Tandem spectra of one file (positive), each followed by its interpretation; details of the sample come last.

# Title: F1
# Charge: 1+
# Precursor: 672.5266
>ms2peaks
(57.0704,13%) "C4H9+"
(59.0497,5%) "C3H7O+"
(70.9925,5%)
(71.0859,28%) "C5H11+"
(73.0653,8%) "C4H9O+"
(84.8873,5%)
(85.1015,14%) "C6H13+"
(86.0965,11%)
(87.0442,55%) "C4H7O2+"
(89.0599,100%) "C4H9O2+"
(91.0543,7%) "C7H7+"
(133.0860,68%) "C6H13O3+"
(146.9821,11%)
(177.1123,23%) "C8H17O4+"
(242.2473,5%) "C15H32NO+"
(489.3576,21%)
(613.3428,10%)
//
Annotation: [M+NH4]+ of C34H70O11; a weak lead is CCCCCCCCCCCCCCOCCOCCOCCOCCOCCOCCOCCOCCOCCOCCO or something close to it. Likely class: Organooxygen compounds. Eluted at 6.3 min.
Possible structures for C34H70O11 [M+NH4]+ (probability): CCCCCCCCCCCCCCOCCOCCOCCOCCOCCOCCOCCOCCOCCOCCO, p=0.57; other, p=0.43

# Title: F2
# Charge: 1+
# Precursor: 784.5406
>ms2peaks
(86.0967,4%)
(89.0599,5%) "C4H9O2+"
(97.1010,2%)
(184.0735,26%) "C9H12O4+•"
(215.1281,42%) "C11H19O4+"
(227.2008,100%) "C14H27O2+"
(228.2038,5%)
//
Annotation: C39H78NO14+; most likely C39H74O14 as [M+NH4]+. No structure assigned. Eluted at 6.3 min.

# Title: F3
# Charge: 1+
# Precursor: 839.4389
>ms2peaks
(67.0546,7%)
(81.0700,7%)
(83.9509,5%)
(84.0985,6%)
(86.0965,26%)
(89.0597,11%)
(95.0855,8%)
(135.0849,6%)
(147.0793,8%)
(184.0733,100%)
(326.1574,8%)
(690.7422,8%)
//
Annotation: By mass alone: 95.0855 C7H11+, 89.0597 C4H9O2+, 86.0965 C5H12N+, 81.0700 C6H9+, 67.0546 C5H7+. Eluted at 6.3 min.

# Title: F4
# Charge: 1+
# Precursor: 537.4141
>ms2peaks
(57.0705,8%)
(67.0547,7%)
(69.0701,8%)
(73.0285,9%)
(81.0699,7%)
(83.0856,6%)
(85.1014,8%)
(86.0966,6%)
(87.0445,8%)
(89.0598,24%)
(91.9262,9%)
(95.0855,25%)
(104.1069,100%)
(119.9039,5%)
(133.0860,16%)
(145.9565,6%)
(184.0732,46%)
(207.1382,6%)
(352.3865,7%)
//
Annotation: By mass alone: 133.0860 C6H13O3+, 104.1069 C5H14NO+, 95.0855 C7H11+, 89.0598 C4H9O2+, 87.0445 C4H7O2+, 86.0966 C5H12N+, 85.1014 C6H13+, 83.0856 C6H11+, 81.0699 C6H9+, 73.0285 C3H5O2+, 69.0701 C5H9+, 67.0547 C5H7+. Possible markers: 133.0860 (polyethylene glycol unit), 104.1069 (choline), 89.0598 (polyethylene glycol unit). Eluted at 6.3 min.

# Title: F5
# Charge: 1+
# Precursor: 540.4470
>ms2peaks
(57.0704,26%) "C4H9+"
(71.0858,38%) "C5H11+"
(73.0287,7%) "C3H5O2+"
(85.1013,8%) "C6H13+"
(87.0444,10%) "C4H7O2+"
(89.0598,100%)
(91.9287,6%)
(104.1069,12%)
(120.9711,5%)
(133.0861,57%)
(177.1123,14%)
(474.0504,7%)
//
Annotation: [M+NH4]+ of C28H58O8; a weak lead is CCCCCCCCCCCCCCOCCOCCOCCOCCOCCOCCOCCO or something close to it. Eluted at 6.3 min.
Possible structures for C28H58O8 [M+NH4]+ (probability): CCCCCCCCCCCCCCOCCOCCOCCOCCOCCOCCOCCO, p=0.60; other, p=0.40

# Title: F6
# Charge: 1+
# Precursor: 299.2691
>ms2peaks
(56.0060,4%)
(57.0703,8%) "C4H9+"
(61.0401,100%)
(69.0702,11%) "C5H9+"
(71.0860,7%) "C5H11+"
(81.0700,9%) "C6H9+"
(83.0855,7%) "C6H11+"
(85.1014,7%) "C6H13+"
(89.0596,5%)
(94.1320,4%)
(95.0854,24%) "C7H11+"
(97.1010,7%) "C7H13+"
(109.1012,9%) "C8H13+ (C9H22N2O2 lost)"
(167.9490,4%)
(204.9354,5%)
(256.2635,57%) "C16H34NO+ (HNCO lost)"
(257.2663,5%)
(277.2626,5%)
(282.7011,5%)
//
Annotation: C17H35N2O2+; most likely C17H34N2O2 as [M+H]+. No structure assigned. Eluted at 6.4 min.
Possible structures for C17H34N2O2 [M+H]+ (probability): N-carbamoylhexadecanamide, CCCCCCCCCCCCCCCC(=O)NC(N)=O, p=0.27; other, p=0.73

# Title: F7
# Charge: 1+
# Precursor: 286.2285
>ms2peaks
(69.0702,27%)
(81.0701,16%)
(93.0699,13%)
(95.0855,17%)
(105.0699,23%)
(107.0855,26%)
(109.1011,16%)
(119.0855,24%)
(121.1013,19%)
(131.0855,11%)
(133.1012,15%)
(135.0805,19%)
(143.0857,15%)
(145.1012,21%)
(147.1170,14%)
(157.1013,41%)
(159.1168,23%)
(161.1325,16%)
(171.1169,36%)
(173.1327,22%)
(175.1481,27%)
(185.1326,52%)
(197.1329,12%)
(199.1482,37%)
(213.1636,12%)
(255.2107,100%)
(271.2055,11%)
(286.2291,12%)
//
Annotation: By mass alone: 173.1327 C13H17+, 171.1169 C13H15+, 161.1325 C12H17+, 159.1168 C12H15+, 157.1013 C12H13+, 147.1170 C11H15+, 145.1012 C11H13+, 143.0857 C11H11+, 133.1012 C10H13+, 131.0855 C10H11+, 121.1013 C9H13+, 119.0855 C9H11+, 109.1011 C8H13+, 107.0855 C8H11+, 105.0699 C8H9+, 95.0855 C7H11+, 93.0699 C7H9+, 81.0701 C6H9+, 69.0702 C5H9+. Eluted at 6.4 min.

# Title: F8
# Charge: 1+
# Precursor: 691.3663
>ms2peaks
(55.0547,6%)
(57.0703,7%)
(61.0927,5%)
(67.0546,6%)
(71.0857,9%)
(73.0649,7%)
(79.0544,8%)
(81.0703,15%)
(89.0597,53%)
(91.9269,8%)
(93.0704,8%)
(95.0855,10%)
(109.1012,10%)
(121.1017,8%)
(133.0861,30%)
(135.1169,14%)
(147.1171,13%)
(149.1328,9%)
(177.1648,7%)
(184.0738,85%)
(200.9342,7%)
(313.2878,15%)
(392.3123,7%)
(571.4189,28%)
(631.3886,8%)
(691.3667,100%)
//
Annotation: By mass alone: 149.1328 C11H17+, 147.1171 C11H15+, 135.1169 C10H15+, 133.0861 C6H13O3+, 121.1017 C9H13+, 109.1012 C8H13+, 95.0855 C7H11+, 93.0704 C7H9+, 89.0597 C4H9O2+, 81.0703 C6H9+, 79.0544 C6H7+, 73.0649 C4H9O+, 71.0857 C5H11+, 67.0546 C5H7+, 57.0703 C4H9+, 55.0547 C4H7+. Possible markers: 133.0861 (polyethylene glycol unit), 89.0597 (polyethylene glycol unit). Tentative formulas, best first: C35H56NaO12+ (score 0.22, explains 79%). Eluted at 6.4 min.

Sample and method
Organism or sample type: Homo sapiens
Acquired on: Q Exactive
Preparation in this study: DDA LC-MS/MS on Q Exactive; plasma (NIST SRM 1950) alone or spiked with PEG or swab extract.
Study design: Evaluation dataset for a computational Kendrick mass filter that removes oligomer (polymer) ions from mass spectra. Runs include plasma reference material, plasma spiked with polyethylene glycol or swab extract, and the polymer and swab extract alone.
Treatment: spiked with swab extract
Material: plasma (NIST SRM 1950)
Method: DDA, Q Exactive
Project: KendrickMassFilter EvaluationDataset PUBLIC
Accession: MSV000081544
